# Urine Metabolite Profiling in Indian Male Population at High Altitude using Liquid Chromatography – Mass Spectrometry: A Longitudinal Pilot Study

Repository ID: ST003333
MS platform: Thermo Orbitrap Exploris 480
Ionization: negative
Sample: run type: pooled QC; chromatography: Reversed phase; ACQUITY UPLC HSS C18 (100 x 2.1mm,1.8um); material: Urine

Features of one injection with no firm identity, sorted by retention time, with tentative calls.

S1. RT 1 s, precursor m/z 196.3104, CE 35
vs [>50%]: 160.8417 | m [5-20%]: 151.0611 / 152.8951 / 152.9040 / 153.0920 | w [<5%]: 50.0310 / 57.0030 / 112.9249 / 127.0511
Likely inorganic or metal-containing ion. A better scan would help confirm this. (p = 0.78)

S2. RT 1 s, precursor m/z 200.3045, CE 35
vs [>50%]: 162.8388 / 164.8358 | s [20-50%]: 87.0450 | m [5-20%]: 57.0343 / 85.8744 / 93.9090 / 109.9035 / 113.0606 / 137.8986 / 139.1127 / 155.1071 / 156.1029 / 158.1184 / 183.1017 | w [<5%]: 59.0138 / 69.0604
Unassigned.

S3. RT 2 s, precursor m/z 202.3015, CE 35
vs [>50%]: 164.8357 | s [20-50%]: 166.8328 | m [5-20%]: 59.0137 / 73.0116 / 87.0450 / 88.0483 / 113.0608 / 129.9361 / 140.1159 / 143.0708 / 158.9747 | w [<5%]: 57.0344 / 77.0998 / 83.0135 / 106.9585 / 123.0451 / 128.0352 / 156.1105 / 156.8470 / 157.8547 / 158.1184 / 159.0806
Not annotated.
